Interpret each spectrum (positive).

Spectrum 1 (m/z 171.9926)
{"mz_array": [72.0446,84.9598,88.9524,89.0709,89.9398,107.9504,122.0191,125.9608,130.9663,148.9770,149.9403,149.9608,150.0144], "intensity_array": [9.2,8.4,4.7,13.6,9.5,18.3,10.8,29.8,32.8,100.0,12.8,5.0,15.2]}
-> Reads as inorganic or metal-containing ion. RT 15 s.

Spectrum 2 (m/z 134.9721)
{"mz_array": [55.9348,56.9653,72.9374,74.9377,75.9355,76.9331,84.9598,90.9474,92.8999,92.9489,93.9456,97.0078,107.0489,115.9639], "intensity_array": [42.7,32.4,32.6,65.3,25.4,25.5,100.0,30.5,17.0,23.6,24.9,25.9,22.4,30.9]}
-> Reads as inorganic or metal-containing ion. RT 16 s.

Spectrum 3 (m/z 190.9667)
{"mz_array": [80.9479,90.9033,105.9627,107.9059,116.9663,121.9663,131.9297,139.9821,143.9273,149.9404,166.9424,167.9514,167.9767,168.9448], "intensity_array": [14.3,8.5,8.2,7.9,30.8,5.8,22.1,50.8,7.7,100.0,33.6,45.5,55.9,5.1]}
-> Reads as inorganic or metal-containing ion. RT 18 s.

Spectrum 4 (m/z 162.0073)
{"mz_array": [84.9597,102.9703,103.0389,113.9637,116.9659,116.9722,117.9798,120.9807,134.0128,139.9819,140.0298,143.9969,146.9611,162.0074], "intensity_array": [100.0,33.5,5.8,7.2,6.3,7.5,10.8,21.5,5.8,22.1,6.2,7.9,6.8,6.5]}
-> Reads as inorganic or metal-containing ion. RT 21 s.

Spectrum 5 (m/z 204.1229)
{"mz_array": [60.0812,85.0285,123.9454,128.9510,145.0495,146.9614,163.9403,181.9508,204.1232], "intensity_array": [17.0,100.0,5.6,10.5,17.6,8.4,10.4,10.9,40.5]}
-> Composition C9H18NO4+; not identified further. This scan alone may not settle the call. RT 22 s.
Candidates for C9H18NO4 [M]+, with the chance of each: Acetylcarnitine, CC(=O)OC(CC(=O)O)C[N+](C)(C)C: 26%; not listed: 74%
Peak formulas, by exact mass: 204.1232 = precursor; 145.0495 = C6H9O4+ loss of C3H9N; 85.0285 = C4H5O2+; 60.0812 = C3H10N+

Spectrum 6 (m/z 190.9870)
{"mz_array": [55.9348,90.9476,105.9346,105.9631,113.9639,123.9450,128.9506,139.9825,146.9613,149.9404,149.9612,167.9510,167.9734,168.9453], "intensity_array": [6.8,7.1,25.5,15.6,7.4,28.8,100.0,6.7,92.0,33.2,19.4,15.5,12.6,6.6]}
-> Reads as inorganic or metal-containing ion. RT 22 s.

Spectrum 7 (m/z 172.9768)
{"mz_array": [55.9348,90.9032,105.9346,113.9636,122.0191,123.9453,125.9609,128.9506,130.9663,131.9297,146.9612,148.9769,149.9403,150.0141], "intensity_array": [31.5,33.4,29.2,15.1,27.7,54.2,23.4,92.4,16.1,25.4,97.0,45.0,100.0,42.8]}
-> Reads as inorganic or metal-containing ion. RT 22 s.

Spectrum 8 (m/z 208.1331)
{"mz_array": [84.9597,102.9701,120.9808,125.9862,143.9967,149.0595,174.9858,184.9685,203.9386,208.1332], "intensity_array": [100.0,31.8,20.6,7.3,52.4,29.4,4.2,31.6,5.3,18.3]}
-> Best ion formula, uncertain: C12H18NO2+. Much of the strong signal is not assigned to this ion. RT 23 s.

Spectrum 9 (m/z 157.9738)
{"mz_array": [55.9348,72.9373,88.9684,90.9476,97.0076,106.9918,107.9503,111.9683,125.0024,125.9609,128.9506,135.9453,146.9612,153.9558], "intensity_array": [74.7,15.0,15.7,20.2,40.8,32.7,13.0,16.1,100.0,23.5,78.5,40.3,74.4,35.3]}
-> Reads as inorganic or metal-containing ion. RT 28 s.

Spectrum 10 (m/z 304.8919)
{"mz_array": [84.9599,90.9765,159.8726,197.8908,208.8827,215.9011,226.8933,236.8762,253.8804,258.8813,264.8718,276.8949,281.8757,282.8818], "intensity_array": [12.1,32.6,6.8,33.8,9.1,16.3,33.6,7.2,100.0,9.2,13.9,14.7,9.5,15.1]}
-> Reads as inorganic or metal-containing ion. RT 28 s.

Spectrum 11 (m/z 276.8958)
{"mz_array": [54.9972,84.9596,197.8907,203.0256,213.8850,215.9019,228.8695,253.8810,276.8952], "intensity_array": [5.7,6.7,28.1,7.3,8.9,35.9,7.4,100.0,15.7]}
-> Reads as inorganic or metal-containing ion. This scan alone may not settle the call. RT 29 s.

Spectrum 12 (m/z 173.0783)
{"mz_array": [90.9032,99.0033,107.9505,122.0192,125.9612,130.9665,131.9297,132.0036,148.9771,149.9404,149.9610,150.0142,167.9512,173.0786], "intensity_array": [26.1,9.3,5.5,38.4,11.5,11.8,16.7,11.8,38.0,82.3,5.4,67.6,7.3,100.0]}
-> Best ion formula, uncertain: C6H14NaO4+. This spectrum alone may not be enough to confirm it. Much of the strong signal is not assigned to this ion. RT 35 s.

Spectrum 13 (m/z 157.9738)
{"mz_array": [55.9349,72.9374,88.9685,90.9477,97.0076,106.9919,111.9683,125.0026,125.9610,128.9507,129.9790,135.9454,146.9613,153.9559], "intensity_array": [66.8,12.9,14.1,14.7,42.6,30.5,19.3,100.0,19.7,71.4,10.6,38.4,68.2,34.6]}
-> Reads as inorganic or metal-containing ion. RT 51 s.

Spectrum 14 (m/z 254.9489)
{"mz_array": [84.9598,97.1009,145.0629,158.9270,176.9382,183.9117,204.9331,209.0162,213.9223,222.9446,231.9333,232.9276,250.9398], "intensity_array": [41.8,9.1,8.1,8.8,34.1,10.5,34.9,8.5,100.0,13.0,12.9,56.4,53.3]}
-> Reads as inorganic or metal-containing ion. RT 55 s.

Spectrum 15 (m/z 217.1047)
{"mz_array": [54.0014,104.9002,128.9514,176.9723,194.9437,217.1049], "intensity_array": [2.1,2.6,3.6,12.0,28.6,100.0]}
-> Reads as inorganic or metal-containing ion. This scan alone may not settle the call. RT 56 s.

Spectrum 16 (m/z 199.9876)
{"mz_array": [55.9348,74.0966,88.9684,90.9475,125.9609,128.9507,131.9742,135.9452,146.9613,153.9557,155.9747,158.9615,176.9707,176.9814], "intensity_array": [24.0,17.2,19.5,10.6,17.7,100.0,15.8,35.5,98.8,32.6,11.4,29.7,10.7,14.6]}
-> Reads as inorganic or metal-containing ion. RT 58 s.

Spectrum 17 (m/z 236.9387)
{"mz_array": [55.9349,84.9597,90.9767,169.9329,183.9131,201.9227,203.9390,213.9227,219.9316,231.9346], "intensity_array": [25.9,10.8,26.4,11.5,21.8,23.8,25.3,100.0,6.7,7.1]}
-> Reads as inorganic or metal-containing ion. RT 61 s.

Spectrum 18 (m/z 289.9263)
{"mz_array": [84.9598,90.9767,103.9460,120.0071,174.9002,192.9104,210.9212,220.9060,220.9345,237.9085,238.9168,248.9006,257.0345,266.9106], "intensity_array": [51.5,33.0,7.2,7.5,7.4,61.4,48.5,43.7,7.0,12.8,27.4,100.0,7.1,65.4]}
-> Reads as inorganic or metal-containing ion. RT 62 s.

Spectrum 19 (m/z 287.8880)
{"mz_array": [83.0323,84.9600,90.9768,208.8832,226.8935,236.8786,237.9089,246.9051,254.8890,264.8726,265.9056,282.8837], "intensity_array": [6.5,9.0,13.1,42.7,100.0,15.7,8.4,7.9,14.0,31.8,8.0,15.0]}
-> Reads as inorganic or metal-containing ion. RT 65 s.

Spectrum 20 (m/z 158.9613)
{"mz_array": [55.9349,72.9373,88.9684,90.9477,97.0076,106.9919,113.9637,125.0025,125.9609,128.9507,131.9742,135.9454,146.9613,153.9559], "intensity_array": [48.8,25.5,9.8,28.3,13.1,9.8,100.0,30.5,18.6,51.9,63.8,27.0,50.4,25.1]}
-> Reads as inorganic or metal-containing ion. RT 66 s.

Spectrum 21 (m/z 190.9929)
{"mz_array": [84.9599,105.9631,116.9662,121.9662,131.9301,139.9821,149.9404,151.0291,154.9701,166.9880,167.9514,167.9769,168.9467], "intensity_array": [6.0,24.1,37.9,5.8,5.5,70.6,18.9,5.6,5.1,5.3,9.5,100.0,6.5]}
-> Reads as inorganic or metal-containing ion. RT 68 s.

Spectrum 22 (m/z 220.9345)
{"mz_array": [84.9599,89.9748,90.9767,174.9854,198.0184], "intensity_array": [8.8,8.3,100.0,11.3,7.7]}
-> Reads as inorganic or metal-containing ion. RT 75 s.

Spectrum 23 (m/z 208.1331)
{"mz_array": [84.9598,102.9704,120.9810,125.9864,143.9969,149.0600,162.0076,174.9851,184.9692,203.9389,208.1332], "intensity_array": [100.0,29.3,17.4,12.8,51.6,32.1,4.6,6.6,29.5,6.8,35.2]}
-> Best ion formula, uncertain: C12H18NO2+. Much of the strong signal is not assigned to this ion. RT 76 s.

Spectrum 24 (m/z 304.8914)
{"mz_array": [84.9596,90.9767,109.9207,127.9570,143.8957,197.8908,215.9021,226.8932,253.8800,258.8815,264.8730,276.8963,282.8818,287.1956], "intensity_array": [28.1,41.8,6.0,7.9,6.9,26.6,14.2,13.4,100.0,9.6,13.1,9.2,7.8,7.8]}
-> Reads as inorganic or metal-containing ion. RT 90 s.

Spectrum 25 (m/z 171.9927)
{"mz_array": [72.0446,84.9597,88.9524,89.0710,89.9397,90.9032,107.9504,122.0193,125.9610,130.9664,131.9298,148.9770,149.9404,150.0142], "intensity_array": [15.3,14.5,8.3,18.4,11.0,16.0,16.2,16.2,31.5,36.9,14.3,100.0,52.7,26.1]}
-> Reads as inorganic or metal-containing ion. RT 92 s.

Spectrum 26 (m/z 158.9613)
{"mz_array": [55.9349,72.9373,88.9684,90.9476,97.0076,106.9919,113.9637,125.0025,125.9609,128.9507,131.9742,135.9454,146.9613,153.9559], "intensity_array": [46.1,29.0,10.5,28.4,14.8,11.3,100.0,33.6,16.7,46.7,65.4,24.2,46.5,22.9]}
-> Reads as inorganic or metal-containing ion. RT 98 s.

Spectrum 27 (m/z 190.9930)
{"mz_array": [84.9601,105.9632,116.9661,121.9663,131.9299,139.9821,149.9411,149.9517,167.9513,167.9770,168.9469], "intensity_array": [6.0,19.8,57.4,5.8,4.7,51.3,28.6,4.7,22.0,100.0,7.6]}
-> Reads as inorganic or metal-containing ion. RT 99 s.

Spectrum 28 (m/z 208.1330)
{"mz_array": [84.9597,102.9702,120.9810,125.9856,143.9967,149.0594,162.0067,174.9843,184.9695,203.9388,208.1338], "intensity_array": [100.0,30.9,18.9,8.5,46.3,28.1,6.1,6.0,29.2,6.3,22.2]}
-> Best ion formula, uncertain: C12H18NO2+. Much of the strong signal is not assigned to this ion. RT 106 s.

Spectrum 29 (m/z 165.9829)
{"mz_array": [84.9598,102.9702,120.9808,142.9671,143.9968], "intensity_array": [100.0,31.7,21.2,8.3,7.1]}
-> Reads as inorganic or metal-containing ion. RT 108 s.

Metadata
Acquired on: Q Exactive
Method: Luna 1.6 um C18 Polar
Run type: blank
Title: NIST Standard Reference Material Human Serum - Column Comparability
